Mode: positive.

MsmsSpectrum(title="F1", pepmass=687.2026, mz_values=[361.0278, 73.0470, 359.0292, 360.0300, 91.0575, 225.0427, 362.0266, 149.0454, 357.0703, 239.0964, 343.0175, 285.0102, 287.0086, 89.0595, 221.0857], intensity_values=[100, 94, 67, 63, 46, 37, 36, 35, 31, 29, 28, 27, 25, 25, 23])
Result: Likely siloxane background ion. The spectrum may be mixed. It comes off at 7.2 min. CE 30.

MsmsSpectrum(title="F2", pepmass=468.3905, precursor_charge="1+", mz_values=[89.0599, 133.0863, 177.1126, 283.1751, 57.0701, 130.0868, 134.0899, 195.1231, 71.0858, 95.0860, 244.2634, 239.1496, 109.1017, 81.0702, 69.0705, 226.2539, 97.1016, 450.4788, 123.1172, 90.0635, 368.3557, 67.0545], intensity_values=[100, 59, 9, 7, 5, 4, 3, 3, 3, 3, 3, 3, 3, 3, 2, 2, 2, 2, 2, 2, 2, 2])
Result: [M+NH4]+ of C24H50O7; a weak lead is Hexaethylene glycol monododecyl ether, CCCCCCCCCCCCOCCOCCOCCOCCOCCOCCO or something close to it. Likely class: Organooxygen compounds. It comes off at 7.2 min. CE 30.
Peaks: m/z 283.1751 C12H27O7+; m/z 57.0701 C4H9+
Chance of each structure for C24H50O7 [M+NH4]+: Hexaethylene glycol monododecyl ether, CCCCCCCCCCCCOCCOCCOCCOCCOCCOCCO (51%); something else (49%)

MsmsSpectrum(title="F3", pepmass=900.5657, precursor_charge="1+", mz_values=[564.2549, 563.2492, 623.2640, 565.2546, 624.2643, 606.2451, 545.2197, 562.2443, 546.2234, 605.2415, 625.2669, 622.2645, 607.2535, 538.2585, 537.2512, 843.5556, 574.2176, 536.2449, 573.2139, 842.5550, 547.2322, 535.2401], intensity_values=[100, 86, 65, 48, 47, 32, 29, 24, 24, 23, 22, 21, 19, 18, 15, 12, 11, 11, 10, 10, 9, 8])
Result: Best ion formula, uncertain: C55H74N5O6+. This ion alone may not settle the call. It comes off at 7.2 min. CE 30.

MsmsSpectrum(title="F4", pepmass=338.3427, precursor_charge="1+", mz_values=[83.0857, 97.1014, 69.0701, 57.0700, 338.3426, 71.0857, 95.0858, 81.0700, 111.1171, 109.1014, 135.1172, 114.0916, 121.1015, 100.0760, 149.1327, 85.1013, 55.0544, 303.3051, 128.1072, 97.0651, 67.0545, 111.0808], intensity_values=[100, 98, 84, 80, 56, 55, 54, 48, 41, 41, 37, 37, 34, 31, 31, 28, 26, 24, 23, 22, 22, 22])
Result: Likely formula C22H43NO ([M+H]+, ion C22H44NO+). Likely class: Fatty Acyls. It comes off at 7.2 min. CE 30.
Peaks: m/z 338.3426 precursor; m/z 303.3051 C22H39+ (H2O + NH3 lost); m/z 149.1327 C11H17+; m/z 135.1172 C10H15+; m/z 128.1072 C7H14NO+; m/z 121.1015 C9H13+; m/z 114.0916 C6H12NO+; m/z 111.1171 C8H15+; m/z 111.0808 C7H11O+; m/z 109.1014 C8H13+; m/z 100.0760 C5H10NO+; m/z 97.1014 C7H13+; m/z 97.0651 C6H9O+; m/z 95.0858 C7H11+; m/z 85.1013 C6H13+; m/z 83.0857 C6H11+; m/z 81.0700 C6H9+; m/z 71.0857 C5H11+; m/z 69.0701 C5H9+; m/z 67.0545 C5H7+; m/z 57.0700 C4H9+; m/z 55.0544 C4H7+

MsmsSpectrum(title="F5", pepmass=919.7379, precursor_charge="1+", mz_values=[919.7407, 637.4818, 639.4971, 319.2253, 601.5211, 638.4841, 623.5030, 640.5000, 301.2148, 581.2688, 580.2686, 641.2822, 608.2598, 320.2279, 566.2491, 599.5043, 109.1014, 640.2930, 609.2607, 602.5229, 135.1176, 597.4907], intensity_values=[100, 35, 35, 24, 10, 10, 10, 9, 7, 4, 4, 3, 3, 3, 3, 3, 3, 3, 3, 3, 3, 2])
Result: Best ion formula, uncertain: C57H100NaO7+. It comes off at 7.2 min. CE 30.
Peaks: m/z 919.7407 precursor; m/z 639.4971 C39H68NaO5+; m/z 637.4818 C39H66NaO5+; m/z 601.5211 C39H69O4+; m/z 599.5043 C39H67O4+; m/z 319.2253 C18H32NaO3+; m/z 301.2148 C18H30NaO2+; m/z 135.1176 C10H15+; m/z 109.1014 C8H13+

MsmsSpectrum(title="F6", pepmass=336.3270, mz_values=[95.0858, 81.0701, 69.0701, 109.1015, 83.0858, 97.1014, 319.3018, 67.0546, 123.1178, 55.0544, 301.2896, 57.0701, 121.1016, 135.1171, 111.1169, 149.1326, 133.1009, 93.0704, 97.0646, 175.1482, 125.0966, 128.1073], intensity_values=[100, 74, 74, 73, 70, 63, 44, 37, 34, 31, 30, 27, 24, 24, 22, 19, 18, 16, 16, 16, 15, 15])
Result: A weak lead: FA 22:2 amide, C22H41NO, [M+H]+. It comes off at 7.2 min. CE 30.
Peaks: m/z 301.2896 C22H37+ (H2O + NH3 lost); m/z 175.1482 C13H19+; m/z 149.1326 C11H17+; m/z 135.1171 C10H15+; m/z 133.1009 C10H13+; m/z 128.1073 C7H14NO+; m/z 125.0966 C8H13O+; m/z 123.1178 C9H15+; m/z 121.1016 C9H13+; m/z 111.1169 C8H15+; m/z 109.1015 C8H13+; m/z 97.1014 C7H13+; m/z 97.0646 C6H9O+; m/z 95.0858 C7H11+; m/z 93.0704 C7H9+; m/z 83.0858 C6H11+; m/z 81.0701 C6H9+; m/z 69.0701 C5H9+; m/z 67.0546 C5H7+; m/z 57.0701 C4H9+; m/z 55.0544 C4H7+

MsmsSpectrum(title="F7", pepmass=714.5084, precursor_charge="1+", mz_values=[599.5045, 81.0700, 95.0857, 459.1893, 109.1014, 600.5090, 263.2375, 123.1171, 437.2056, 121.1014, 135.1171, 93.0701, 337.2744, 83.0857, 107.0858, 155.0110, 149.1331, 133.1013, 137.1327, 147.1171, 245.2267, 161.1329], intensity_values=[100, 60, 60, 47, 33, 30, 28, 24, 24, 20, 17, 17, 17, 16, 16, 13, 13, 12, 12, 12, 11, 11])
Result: Best ion formula, uncertain: C39H73NO8P+. Likely class: Glycerophospholipids. It comes off at 7.2 min. CE 30.
Peaks: m/z 337.2744 C21H37O3+; m/z 263.2375 C18H31O+; m/z 245.2267 C18H29+; m/z 161.1329 C12H17+; m/z 155.0110 C3H8O5P+; m/z 149.1331 C11H17+; m/z 147.1171 C11H15+; m/z 137.1327 C10H17+; m/z 135.1171 C10H15+; m/z 133.1013 C10H13+; m/z 123.1171 C9H15+; m/z 121.1014 C9H13+; m/z 109.1014 C8H13+; m/z 107.0858 C8H11+; m/z 95.0857 C7H11+; m/z 93.0701 C7H9+; m/z 83.0857 C6H11+; m/z 81.0700 C6H9+

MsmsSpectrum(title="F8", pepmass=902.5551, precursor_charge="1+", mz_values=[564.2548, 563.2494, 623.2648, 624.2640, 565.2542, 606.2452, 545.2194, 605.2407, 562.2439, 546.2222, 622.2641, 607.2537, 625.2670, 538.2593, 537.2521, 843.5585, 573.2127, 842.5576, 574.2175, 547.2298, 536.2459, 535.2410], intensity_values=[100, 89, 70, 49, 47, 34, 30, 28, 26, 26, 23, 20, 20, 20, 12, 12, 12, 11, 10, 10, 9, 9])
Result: Best ion formula, uncertain: C55H73N4O7+. What was isolated is the M+1 isotope of that ion. It comes off at 7.2 min. CE 30.

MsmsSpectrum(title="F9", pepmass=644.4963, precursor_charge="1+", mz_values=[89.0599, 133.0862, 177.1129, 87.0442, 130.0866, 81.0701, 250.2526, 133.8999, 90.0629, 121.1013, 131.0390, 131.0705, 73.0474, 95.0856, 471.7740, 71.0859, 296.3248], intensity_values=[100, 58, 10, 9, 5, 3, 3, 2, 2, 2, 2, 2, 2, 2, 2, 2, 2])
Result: Likely formula C32H66O11 ([M+NH4]+, ion C32H70NO11+). Likely class: Organooxygen compounds. It comes off at 7.2 min. CE 30.
Peaks: m/z 177.1129 C8H17O4+; m/z 133.0862 C6H13O3+; m/z 89.0599 C4H9O2+; m/z 87.0442 C4H7O2+
Chance of each structure for C32H66O11 [M+NH4]+: CCCCCCCCCCCCOCCOCCOCCOCCOCCOCCOCCOCCOCCOCCO (37%); CC(C)CC(C)CC(CC(C)C)OCCOCCOCCOCCOCCOCCOCCOCCOCCOCCO (6%); CCCCCCCCCCC(C)OCCOCCOCCOCCOCCOCCOCCOCCOCCOCCO (in silico) (4%); something else (53%)

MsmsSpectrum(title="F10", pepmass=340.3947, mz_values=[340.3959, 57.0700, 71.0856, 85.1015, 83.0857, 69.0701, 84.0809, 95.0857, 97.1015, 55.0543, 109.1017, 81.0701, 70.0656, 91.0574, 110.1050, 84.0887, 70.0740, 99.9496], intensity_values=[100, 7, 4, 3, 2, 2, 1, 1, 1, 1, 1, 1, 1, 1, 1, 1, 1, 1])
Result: Composition C23H50N+; not identified further. Likely class: Organonitrogen compounds. A better scan would help confirm this. It comes off at 7.2 min. CE 30.
Peaks: m/z 340.3959 precursor; m/z 97.1015 C7H13+; m/z 85.1015 C6H13+; m/z 83.0857 C6H11+; m/z 71.0856 C5H11+; m/z 69.0701 C5H9+; m/z 57.0700 C4H9+; m/z 55.0543 C4H7+

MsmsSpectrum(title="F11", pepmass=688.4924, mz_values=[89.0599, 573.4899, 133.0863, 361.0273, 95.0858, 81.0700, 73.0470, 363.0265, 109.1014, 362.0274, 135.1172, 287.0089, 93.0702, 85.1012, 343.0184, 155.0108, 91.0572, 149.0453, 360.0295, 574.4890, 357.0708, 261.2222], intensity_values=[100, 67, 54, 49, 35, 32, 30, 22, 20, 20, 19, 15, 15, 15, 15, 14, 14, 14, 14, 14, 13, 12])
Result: Best ion formula, uncertain: C37H71NO8P+. Likely class: Glycerophospholipids. The spectrum may be mixed. It comes off at 7.2 min. CE 30.
Peaks: m/z 261.2222 C18H29O+; m/z 155.0108 C3H8O5P+; m/z 149.0453 C5H9O5+; m/z 135.1172 C10H15+; m/z 109.1014 C8H13+; m/z 95.0858 C7H11+; m/z 93.0702 C7H9+; m/z 85.1012 C6H13+; m/z 81.0700 C6H9+

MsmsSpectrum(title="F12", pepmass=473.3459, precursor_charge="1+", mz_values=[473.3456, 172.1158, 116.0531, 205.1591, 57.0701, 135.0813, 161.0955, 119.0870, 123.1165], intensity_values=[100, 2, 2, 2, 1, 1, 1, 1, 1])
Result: Likely formula C24H50O7 ([M+Na]+, ion C24H50NaO7+). This ion alone may not settle the call. It comes off at 7.2 min. CE 30.
Peaks: m/z 473.3456 precursor; m/z 205.1591 C14H21O+; m/z 161.0955 C11H13O+; m/z 135.0813 C9H11O+; m/z 123.1165 C9H15+; m/z 57.0701 C4H9+

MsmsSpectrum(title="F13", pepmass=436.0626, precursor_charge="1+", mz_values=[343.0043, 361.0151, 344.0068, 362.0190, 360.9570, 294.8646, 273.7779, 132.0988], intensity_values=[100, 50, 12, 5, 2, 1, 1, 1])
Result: Likely formula C23H15Cl2N3O2 ([M+H]+, ion C23H16Cl2N3O2+). It comes off at 7.2 min. CE 30.
Peaks: m/z 343.0043 C17H9Cl2N2O2+ (C6H7N lost)
Chance of each structure for C23H15Cl2N3O2 [M+H]+: O=C(Nc1ccccc1)c1cc2ccccc2c(N=Nc2cc(Cl)ccc2Cl)c1O (48%); something else (52%)

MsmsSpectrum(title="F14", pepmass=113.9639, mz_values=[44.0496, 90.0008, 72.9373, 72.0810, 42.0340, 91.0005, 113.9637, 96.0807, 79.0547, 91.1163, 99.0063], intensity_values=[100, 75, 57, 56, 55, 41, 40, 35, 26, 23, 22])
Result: Formula: undetermined. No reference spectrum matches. It comes off at 7.2 min. CE 30.

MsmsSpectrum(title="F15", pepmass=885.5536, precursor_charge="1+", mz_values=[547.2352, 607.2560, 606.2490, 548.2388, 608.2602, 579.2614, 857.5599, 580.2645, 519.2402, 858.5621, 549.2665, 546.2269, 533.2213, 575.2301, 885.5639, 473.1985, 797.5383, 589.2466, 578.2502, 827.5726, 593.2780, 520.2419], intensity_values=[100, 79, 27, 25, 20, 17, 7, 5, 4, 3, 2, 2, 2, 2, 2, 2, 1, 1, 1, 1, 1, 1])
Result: Likely formula C55H72N4O6 ([M+H]+, ion C55H73N4O6+). Likely class: Tetrapyrroles and derivatives. It comes off at 7.2 min. CE 30.
Peaks: m/z 885.5639 precursor; m/z 857.5599 C54H73N4O5+ (CO lost); m/z 607.2560 C35H35N4O6+; m/z 606.2490 C35H34N4O6+•; m/z 579.2614 C34H35N4O5+; m/z 547.2352 C33H31N4O4+; m/z 519.2402 C32H31N4O3+
Chance of each structure for C55H72N4O6 [M+H]+: C=CC1=C(C)C2=NC1=CC1=NC(=C(CC)C1=CO)C=c1[nH]c3c(c1C)C(=O)C(C(=O)OC)C=3C1=NC(=C2)C(C)C1CCC(=O)OCC=C(C)CCCC(C)CCCC(C)CCCC(C)C (30%); C=CC1=C(C)C2=NC1=CC1=NC(=CC3=NC4=C(C5=NC(=C2)C(C)C5CCC(=O)OCC=C(C)CCCC(C)CCCC(C)CCCC(C)C)C(O)(C(=O)OC)C(=O)C4=C3C)C(CC)=C1C (7%); C=CC1=C2C=C3N=C(C=c4[nH]c5c(c4C)C(=O)C(C(=O)OC)C=5C4=NC(=CC(=N2)C1=CO)C(C)C4CCC(=O)OCC=C(C)CCCC(C)CCCC(C)CCCC(C)C)C(CC)=C3C (4%); something else (59%)

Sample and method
MS platform: Thermo Orbitrap Exploris 120
Material: sterilized milk culture
Treatment: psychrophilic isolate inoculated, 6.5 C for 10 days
Method: positive ion mode
Group: psychrophile
Strain: isolate A40
Sample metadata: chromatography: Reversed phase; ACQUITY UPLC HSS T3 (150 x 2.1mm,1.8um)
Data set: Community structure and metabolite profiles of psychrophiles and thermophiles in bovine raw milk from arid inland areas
